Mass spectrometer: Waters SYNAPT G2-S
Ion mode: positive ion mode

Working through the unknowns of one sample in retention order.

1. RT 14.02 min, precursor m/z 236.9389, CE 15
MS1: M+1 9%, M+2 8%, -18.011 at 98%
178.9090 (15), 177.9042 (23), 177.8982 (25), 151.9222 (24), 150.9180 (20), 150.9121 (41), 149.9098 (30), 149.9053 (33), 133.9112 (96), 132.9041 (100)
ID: Likely inorganic or metal-containing ion.

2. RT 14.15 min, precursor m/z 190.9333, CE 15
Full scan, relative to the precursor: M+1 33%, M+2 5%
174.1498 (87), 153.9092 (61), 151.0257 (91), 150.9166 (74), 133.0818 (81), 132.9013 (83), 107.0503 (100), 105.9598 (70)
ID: Likely inorganic or metal-containing ion. A better scan would help confirm this.

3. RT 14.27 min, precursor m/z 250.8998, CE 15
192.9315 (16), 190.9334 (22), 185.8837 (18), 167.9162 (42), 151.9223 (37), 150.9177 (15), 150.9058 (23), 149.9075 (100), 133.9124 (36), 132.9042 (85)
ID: Likely inorganic or metal-containing ion. The spectrum may be mixed.

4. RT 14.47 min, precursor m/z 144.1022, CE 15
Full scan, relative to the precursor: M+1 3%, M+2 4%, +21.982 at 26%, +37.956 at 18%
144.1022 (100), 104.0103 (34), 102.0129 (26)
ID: Best ion formula, uncertain: C7H14NO2+. A better scan would help confirm this.

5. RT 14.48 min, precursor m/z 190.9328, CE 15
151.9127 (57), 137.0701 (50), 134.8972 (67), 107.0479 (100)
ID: Likely inorganic or metal-containing ion. A better scan would help confirm this.

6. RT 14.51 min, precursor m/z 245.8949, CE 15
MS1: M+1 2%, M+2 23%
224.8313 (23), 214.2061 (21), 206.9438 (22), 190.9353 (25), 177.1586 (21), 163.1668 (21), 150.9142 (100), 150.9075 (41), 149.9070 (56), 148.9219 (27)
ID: Likely inorganic or metal-containing ion. A better scan would help confirm this.

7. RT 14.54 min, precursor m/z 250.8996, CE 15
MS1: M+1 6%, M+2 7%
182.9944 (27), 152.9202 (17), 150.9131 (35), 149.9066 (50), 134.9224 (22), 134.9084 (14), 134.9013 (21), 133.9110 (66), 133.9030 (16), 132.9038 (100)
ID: Likely inorganic or metal-containing ion. A better scan would help confirm this.

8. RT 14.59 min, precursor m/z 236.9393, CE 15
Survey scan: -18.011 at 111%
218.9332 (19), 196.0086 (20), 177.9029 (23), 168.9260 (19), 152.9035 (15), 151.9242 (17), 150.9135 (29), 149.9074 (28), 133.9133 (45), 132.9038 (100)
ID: Likely inorganic or metal-containing ion.

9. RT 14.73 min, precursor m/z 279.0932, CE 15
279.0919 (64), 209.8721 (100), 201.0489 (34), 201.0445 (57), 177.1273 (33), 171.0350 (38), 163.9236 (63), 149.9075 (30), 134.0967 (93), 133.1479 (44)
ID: Best ion formula, uncertain: C18H16OP+. A better scan would help confirm this. Some main peaks are unassigned, so the spectrum may be mixed. The spectrum may be mixed.

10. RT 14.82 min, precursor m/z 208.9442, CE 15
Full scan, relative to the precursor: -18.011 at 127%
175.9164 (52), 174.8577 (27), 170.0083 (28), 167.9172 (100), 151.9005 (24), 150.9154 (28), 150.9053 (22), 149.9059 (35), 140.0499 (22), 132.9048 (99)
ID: Likely inorganic or metal-containing ion. A better scan would help confirm this.

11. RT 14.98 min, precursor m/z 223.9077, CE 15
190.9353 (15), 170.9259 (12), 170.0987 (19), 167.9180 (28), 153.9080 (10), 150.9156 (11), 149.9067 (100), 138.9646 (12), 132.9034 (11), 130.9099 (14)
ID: Likely inorganic or metal-containing ion. A better scan would help confirm this.
